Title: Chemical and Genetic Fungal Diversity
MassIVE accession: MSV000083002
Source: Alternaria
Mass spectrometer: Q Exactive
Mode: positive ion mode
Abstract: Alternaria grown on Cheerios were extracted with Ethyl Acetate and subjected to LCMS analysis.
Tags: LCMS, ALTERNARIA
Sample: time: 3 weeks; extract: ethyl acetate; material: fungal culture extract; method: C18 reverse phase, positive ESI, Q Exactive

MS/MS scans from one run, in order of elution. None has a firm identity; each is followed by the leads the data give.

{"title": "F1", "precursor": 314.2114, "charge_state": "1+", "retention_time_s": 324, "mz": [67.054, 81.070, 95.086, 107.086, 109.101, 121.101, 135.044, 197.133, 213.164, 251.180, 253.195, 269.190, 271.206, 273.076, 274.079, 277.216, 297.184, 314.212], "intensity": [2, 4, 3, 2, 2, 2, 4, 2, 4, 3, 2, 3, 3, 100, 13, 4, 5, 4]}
Tentative composition C20H28NO2+. Much of the strong signal is not assigned to this ion.

{"title": "F2", "precursor": 391.2459, "charge_state": "1+", "retention_time_s": 325, "mz": [57.070, 67.054, 69.070, 71.086, 81.070, 83.086, 93.070, 95.086, 107.086, 109.101, 119.085, 121.101, 123.117, 133.101, 135.117, 145.101, 147.117, 149.023, 149.133, 150.027, 155.107, 167.034, 173.118, 261.222, 277.217, 279.232, 297.242, 321.166, 331.188, 332.191, 336.004, 345.016, 349.167, 350.056, 373.200, 391.246], "intensity": [5, 2, 2, 8, 3, 1, 2, 3, 2, 4, 1, 2, 1, 1, 1, 1, 1, 49, 1, 2, 2, 7, 7, 1, 1, 4, 4, 1, 20, 3, 4, 2, 1, 2, 1, 100], "label": ["C4H9+", "C5H7+", "", "C5H11+", "C6H9+", "", "", "C7H11+", "", "C8H13+", "", "", "", "", "", "", "", "C8H5O3+", "", "", "", "C8H7O4+", "C9H17O3+", "", "", "C18H31O2+", "C18H33O3+ (loss of C3H3NaO2)", "", "C18H28NaO4+ (loss of C3H8O)", "", "", "", "", "", "", "C21H36NaO5+ precursor"]}
Tentative composition C21H36NaO5+. Estimated probability 0.76.

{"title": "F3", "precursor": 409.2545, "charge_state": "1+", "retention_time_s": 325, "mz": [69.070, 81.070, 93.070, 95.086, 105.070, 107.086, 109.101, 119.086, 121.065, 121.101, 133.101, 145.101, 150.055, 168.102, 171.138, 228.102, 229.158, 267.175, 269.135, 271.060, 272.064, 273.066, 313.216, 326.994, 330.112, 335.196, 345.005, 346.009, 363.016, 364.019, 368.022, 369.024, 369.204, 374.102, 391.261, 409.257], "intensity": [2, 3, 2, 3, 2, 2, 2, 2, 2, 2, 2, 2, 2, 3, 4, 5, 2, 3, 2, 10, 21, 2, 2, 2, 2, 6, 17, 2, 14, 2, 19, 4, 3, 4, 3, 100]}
Low-mass fragments fit 171.138 C10H19O2+, 145.101 C11H13+, 133.101 C10H13+, 121.065 C8H9O+, 119.086 C9H11+, 109.101 C8H13+, 107.086 C8H11+, 105.070 C8H9+, 95.086 C7H11+, 93.070 C7H9+, 81.070 C6H9+, 69.070 C5H9+.

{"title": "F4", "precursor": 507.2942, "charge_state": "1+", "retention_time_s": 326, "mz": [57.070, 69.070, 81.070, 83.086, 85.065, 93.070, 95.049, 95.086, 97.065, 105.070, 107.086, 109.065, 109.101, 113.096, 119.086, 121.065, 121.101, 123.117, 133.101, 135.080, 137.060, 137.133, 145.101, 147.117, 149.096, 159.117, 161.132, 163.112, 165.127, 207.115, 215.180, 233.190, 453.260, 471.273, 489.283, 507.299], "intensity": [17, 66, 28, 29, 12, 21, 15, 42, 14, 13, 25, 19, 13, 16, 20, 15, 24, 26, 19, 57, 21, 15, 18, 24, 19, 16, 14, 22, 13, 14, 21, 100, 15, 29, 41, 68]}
Precursor loses H2O to 489.283, 2 H2O to 471.273. Candidate ion formulas, none certain: C28H43O8+ (94% of fragment height). Assuming C28H43O8+: fragment formulas: 471.273 C28H39O6+, 233.190 C16H25O+, 215.180 C16H23+, 165.127 C11H17O+, 163.112 C11H15O+, 161.132 C12H17+, 159.117 C12H15+, 149.096 C10H13O+, 147.117 C11H15+, 145.101 C11H13+, 137.133 C10H17+, 137.060 C8H9O2+, 135.080 C9H11O+, 133.101 C10H13+, 123.117 C9H15+, 121.065 C8H9O+, 119.086 C9H11+, 113.096 C7H13O+, 109.101 C8H13+, 109.065 C7H9O+, 107.086 C8H11+, 105.070 C8H9+, 97.065 C6H9O+, 95.086 C7H11+, 95.049 C6H7O+, 93.070 C7H9+, 85.065 C5H9O+, 83.086 C6H11+, 81.070 C6H9+, 69.070 C5H9+, 57.070 C4H9+.

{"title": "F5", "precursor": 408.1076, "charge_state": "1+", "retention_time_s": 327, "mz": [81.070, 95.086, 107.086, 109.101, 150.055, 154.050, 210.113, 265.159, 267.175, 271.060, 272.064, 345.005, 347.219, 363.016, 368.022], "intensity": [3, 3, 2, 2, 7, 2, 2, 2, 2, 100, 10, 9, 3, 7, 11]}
Candidate ion formulas, none certain: C20H20F2NO4S+ (67% of fragment height); C22H18NO7+ (60% of fragment height).

{"title": "F6", "precursor": 385.1985, "charge_state": "1+", "retention_time_s": 328, "mz": [81.070, 93.070, 95.086, 109.101, 163.037, 245.151, 246.155, 353.173, 385.198], "intensity": [1, 1, 1, 1, 15, 41, 4, 1, 100], "label": ["", "", "", "", "C7H8NaO3+", "C14H22NaO2+", "", "", "C21H30NaO5+ precursor"]}
Ion C21H30NaO5+, likely [M+Na]+ of C21H30O5; structure open. Estimated probability 0.71.
Ranked candidates for C21H30O5 [M+Na]+: Talarolutin A, CC1CC(=O)C2=C(O1)OC1(C)CCC3C(C)(C)C(O)CC(=O)C3(C)C1C2 (6%); CC1CC(=O)C2=C(O1)OC1(C)CCC3(O)C(C)(C)CCC(=O)C3(C)C1C2 (4%); none of these (90%)

{"title": "F7", "precursor": 438.2253, "charge_state": "1+", "retention_time_s": 329, "mz": [55.055, 57.070, 69.070, 71.086, 81.070, 83.086, 93.070, 95.086, 97.065, 107.086, 109.101, 111.081, 119.086, 121.101, 123.117, 133.101, 135.117, 163.037, 173.096, 189.091, 227.070, 237.128, 243.138, 255.066, 263.143, 267.174, 281.154, 283.060, 283.169, 301.071, 365.209, 394.199, 395.202, 419.260, 421.274, 438.225], "intensity": [1, 1, 3, 2, 3, 2, 2, 3, 2, 2, 2, 2, 1, 2, 3, 1, 1, 2, 2, 2, 2, 2, 1, 3, 2, 1, 2, 10, 2, 6, 3, 54, 8, 2, 4, 100], "label": ["", "", "C5H9+", "C5H11+", "C6H9+", "C6H11+", "", "C7H11+", "C6H9O+", "C8H11+", "", "", "", "", "C9H15+", "", "", "", "C12H13O+", "", "", "", "", "C15H11O4+", "", "", "", "", "", "", "C22H30NaO3+ (loss of C2H3NO2)", "C22H29NNaO4+ (loss of C2H4O)", "", "", "", "C24H33NNaO5+ precursor"]}
Ion C24H33NNaO5+, likely [M+Na]+ of C24H33NO5; structure open. A better scan would help confirm this. Estimated probability 0.87.

{"title": "F8", "precursor": 468.2355, "charge_state": "1+", "retention_time_s": 330, "mz": [69.071, 81.070, 95.086, 97.065, 107.086, 109.101, 119.086, 120.045, 121.101, 123.117, 133.101, 145.101, 148.039, 162.055, 173.096, 180.066, 193.084, 263.070, 265.159, 273.076, 289.050, 290.053, 298.141, 299.145, 303.065, 304.069, 331.060, 331.188, 388.096, 404.092, 415.188, 432.087, 433.090, 450.098, 450.221, 468.234], "intensity": [3, 4, 4, 3, 5, 3, 3, 4, 3, 3, 3, 3, 5, 4, 3, 3, 12, 8, 3, 3, 27, 4, 88, 9, 21, 3, 12, 11, 3, 5, 4, 27, 6, 3, 3, 100], "label": ["", "C6H9+", "C7H11+", "", "C8H11+", "", "", "C7H6NO+", "", "", "", "", "C8H6NO2+", "C9H8NO2+", "", "", "C9H14NaO3+", "", "", "", "", "", "C16H21NNaO3+", "", "", "", "", "C18H28NaO4+", "", "", "", "", "", "", "", "C25H35NNaO6+ precursor"]}
Tentative composition C25H35NNaO6+. Another ion of the same compound would help confirm this. Estimated probability 0.80.

{"title": "F9", "precursor": 437.1935, "charge_state": "1+", "retention_time_s": 331, "mz": [67.054, 69.070, 71.086, 81.070, 83.086, 93.070, 95.086, 97.065, 99.081, 107.086, 109.065, 109.101, 111.081, 119.086, 121.101, 123.117, 133.101, 135.117, 137.060, 161.133, 173.096, 189.091, 241.069, 263.143, 279.137, 281.154, 283.061, 283.170, 303.120, 306.148, 391.265, 394.199, 402.206, 419.258, 420.217, 437.194], "intensity": [1, 2, 1, 2, 1, 1, 2, 1, 1, 1, 1, 2, 1, 1, 1, 2, 1, 1, 1, 1, 1, 1, 1, 1, 1, 1, 1, 1, 1, 1, 1, 5, 1, 2, 1, 100], "label": ["C5H7+", "C5H9+", "C5H11+", "C6H9+", "C6H11+", "C7H9+", "C7H11+", "C6H9O+", "C6H11O+", "C8H11+", "C7H9O+", "C8H13+", "C7H11O+", "C9H11+", "", "C9H15+", "C10H13+", "C10H15+", "C8H9O2+", "C12H17+", "C12H13O+", "C12H13O2+", "C9H14NaO6+", "C19H19O+", "C19H19O2+", "C19H21O2+", "C16H11O5+", "C19H23O2+", "C15H20NaO5+", "", "", "", "", "", "", "C24H30NaO6+ precursor"]}
Composition C24H30NaO6+; not identified further. Another ion of the same compound would help confirm this. Estimated probability 0.91.

{"title": "F10", "precursor": 340.2847, "charge_state": "1+", "retention_time_s": 332, "mz": [57.070, 60.045, 62.060, 67.054, 69.070, 79.054, 81.070, 83.086, 93.070, 95.086, 97.101, 105.070, 107.086, 109.101, 119.086, 121.101, 123.117, 131.086, 133.101, 135.117, 145.101, 147.117, 149.133, 150.055, 159.117, 161.133, 173.132, 243.211, 261.221, 267.123, 304.264, 305.245, 312.204, 322.274, 323.278, 340.283], "intensity": [2, 2, 100, 7, 4, 3, 12, 4, 6, 12, 2, 2, 7, 8, 3, 7, 4, 3, 3, 5, 3, 3, 3, 4, 3, 3, 2, 3, 4, 3, 4, 2, 2, 16, 2, 7], "label": ["", "", "C2H8NO+", "C5H7+", "", "", "C6H9+", "", "C7H9+", "C7H11+", "", "", "C8H11+", "C8H13+", "", "", "", "", "", "C10H15+", "", "", "", "", "", "", "", "", "C18H29O+ (loss of C2H9NO2)", "", "", "", "", "C20H36NO2+ (loss of H2O)", "", "C20H38NO3+ precursor"]}
Ion C20H38NO3+, likely [M+H]+ of C20H37NO3; structure open. Estimated probability 0.90.

{"title": "F11", "precursor": 389.2328, "charge_state": "1+", "retention_time_s": 333, "mz": [67.054, 74.060, 81.070, 95.049, 95.086, 105.070, 107.086, 109.101, 119.086, 123.044, 133.101, 138.055, 141.055, 145.101, 147.117, 152.071, 159.117, 163.148, 164.071, 170.081, 173.133, 180.066, 182.081, 187.148, 189.164, 199.148, 200.092, 201.164, 247.133, 311.200, 329.211, 342.206, 343.209, 344.222, 372.217, 389.238], "intensity": [13, 11, 16, 14, 14, 15, 18, 100, 19, 13, 15, 26, 15, 19, 23, 18, 14, 12, 20, 11, 16, 11, 38, 15, 16, 19, 17, 14, 15, 25, 67, 22, 14, 22, 28, 15], "label": ["C5H7+", "", "C6H9+", "C6H7O+", "C7H11+", "C8H9+", "C8H11+", "C8H13+", "C9H11+", "C7H7O2+", "C10H13+", "", "C7H9O3+", "C11H13+", "C11H15+", "", "C12H15+", "C12H19+", "", "", "C13H17+", "", "", "C14H19+", "C14H21+", "C15H19+", "", "C15H21+", "C15H19O3+", "C21H27O2+ (loss of C2H6O3)", "C21H29O3+ (loss of C2H4O2)", "", "", "", "", ""]}
Ion C23H33O5+, likely [M+H]+ of C23H32O5; structure open. Estimated probability 0.81.

{"title": "F12", "precursor": 403.2843, "charge_state": "1+", "retention_time_s": 334, "mz": [67.054, 69.070, 81.070, 93.070, 95.086, 105.070, 107.086, 109.101, 119.086, 121.101, 123.117, 133.101, 135.117, 145.101, 147.117, 149.133, 151.075, 152.034, 152.070, 159.117, 161.132, 163.148, 170.081, 173.132, 178.050, 189.127, 196.061, 201.164, 314.175, 340.191, 349.252, 358.201, 367.263, 385.276, 386.196, 403.283], "intensity": [20, 21, 74, 53, 94, 32, 67, 58, 41, 75, 24, 43, 49, 27, 41, 36, 20, 65, 35, 36, 35, 34, 33, 34, 40, 24, 62, 27, 25, 32, 20, 60, 51, 49, 100, 38], "label": ["C5H7+", "C5H9+", "C6H9+", "C7H9+", "C7H11+", "C8H9+", "C8H11+", "C8H13+", "C9H11+", "", "C9H15+", "C10H13+", "C10H15+", "C11H13+", "C11H15+", "C11H17+", "C9H11O2+", "", "", "C12H15+", "C12H17+", "C12H19+", "", "C13H17+", "", "C13H17O+", "", "C15H21+", "", "", "C25H33O+ (loss of 3 H2O)", "", "C25H35O2+ (loss of 2 H2O)", "", "", "C25H39O4+ precursor"]}
Composition C25H39O4+; not identified further. Estimated probability 1.00.

{"title": "F13", "precursor": 325.1411, "charge_state": "1+", "retention_time_s": 334, "mz": [62.060, 67.054, 69.070, 71.086, 79.054, 81.070, 93.070, 95.086, 99.081, 107.086, 109.065, 119.086, 121.101, 133.101, 135.117, 137.060, 138.063, 139.112, 145.101, 147.081, 147.117, 151.112, 159.117, 173.096, 175.075, 177.127, 179.107, 191.107, 193.123, 271.169, 275.201, 289.180, 290.183, 307.191, 308.194, 325.141], "intensity": [2, 3, 2, 10, 2, 9, 4, 6, 14, 2, 16, 2, 3, 2, 2, 28, 3, 6, 2, 2, 2, 4, 2, 3, 2, 2, 8, 7, 3, 3, 2, 10, 2, 16, 5, 100], "label": ["", "C5H7+", "C5H9+", "C5H11+", "C6H7+", "C6H9+", "C7H9+", "C7H11+", "C6H11O+", "C8H11+", "C7H9O+", "C9H11+", "", "C10H13+", "C10H15+", "C8H9O2+", "", "C9H15O+", "C11H13+", "C10H11O+", "C11H15+", "C10H15O+", "C12H15+", "C12H13O+", "C11H11O2+", "C12H17O+", "C11H15O2+", "C12H15O2+", "C12H17O2+", "", "", "", "", "", "", "C18H22NaO4+ precursor"]}
Ion C18H22NaO4+, likely [M+Na]+ of C18H22O4; structure open. Another ion of the same compound would help confirm this. Estimated probability 0.87.

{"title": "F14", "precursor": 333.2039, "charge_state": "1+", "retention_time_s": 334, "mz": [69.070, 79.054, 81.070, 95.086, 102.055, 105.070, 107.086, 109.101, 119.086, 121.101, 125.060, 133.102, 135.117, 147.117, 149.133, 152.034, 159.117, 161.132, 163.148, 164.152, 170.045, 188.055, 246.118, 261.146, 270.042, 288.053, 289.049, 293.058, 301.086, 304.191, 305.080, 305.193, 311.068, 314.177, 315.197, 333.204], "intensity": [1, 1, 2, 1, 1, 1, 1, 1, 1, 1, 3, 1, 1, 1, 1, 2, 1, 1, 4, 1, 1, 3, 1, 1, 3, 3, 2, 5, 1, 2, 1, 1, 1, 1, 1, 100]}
Composition C18H30NaO4+; not identified further. Another ion of the same compound would help confirm this.

{"title": "F15", "precursor": 455.2787, "charge_state": "1+", "retention_time_s": 335, "mz": [69.070, 71.086, 81.070, 83.086, 93.070, 95.086, 97.065, 107.086, 109.065, 109.101, 111.081, 119.086, 121.101, 123.117, 131.086, 132.045, 133.101, 135.117, 137.060, 142.048, 145.101, 147.117, 150.055, 161.096, 189.091, 203.107, 214.159, 219.101, 243.138, 273.185, 307.193, 419.263, 420.216, 437.269, 438.224, 455.280], "intensity": [39, 28, 39, 36, 19, 41, 33, 32, 22, 25, 26, 21, 25, 48, 28, 47, 20, 20, 25, 20, 16, 18, 100, 24, 17, 30, 29, 34, 23, 23, 21, 27, 21, 58, 39, 93], "label": ["C5H9+", "C5H11+", "C6H9+", "C6H11+", "C7H9+", "C7H11+", "C6H9O+", "C8H11+", "C7H9O+", "C8H13+", "C7H11O+", "C9H11+", "", "C9H15+", "C10H11+", "", "C10H13+", "C10H15+", "C8H9O2+", "", "C11H13+", "C11H15+", "", "C11H13O+", "C12H13O2+", "C13H15O2+", "", "C13H15O3+", "C16H19O2+", "C18H25O2+", "", "", "", "C28H37O4+ (loss of H2O)", "", "C28H39O5+ precursor"]}
Composition C28H39O5+; not identified further. A better scan would help confirm this. Estimated probability 0.97.

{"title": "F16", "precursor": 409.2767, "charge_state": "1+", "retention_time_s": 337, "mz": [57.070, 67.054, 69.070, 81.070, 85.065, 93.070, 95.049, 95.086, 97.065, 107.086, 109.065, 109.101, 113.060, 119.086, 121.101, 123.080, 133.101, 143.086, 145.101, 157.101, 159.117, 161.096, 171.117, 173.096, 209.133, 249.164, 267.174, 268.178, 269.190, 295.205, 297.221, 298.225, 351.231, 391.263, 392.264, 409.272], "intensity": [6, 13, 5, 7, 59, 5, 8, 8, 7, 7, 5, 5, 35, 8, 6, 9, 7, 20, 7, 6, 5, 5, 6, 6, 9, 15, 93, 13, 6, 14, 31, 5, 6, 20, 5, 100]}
Low-mass fragments fit 171.117 C13H15+, 159.117 C12H15+, 157.101 C12H13+, 145.101 C11H13+, 143.086 C11H11+, 133.101 C10H13+, 123.080 C8H11O+, 119.086 C9H11+, 113.060 C6H9O2+, 109.101 C8H13+, 109.065 C7H9O+, 107.086 C8H11+, 97.065 C6H9O+, 95.086 C7H11+, 95.049 C6H7O+, 93.070 C7H9+, 85.065 C5H9O+, 81.070 C6H9+, 69.070 C5H9+, 67.054 C5H7+, 57.070 C4H9+. Candidate ion formulas, none certain: C24H41O3S+ (73% of fragment height).
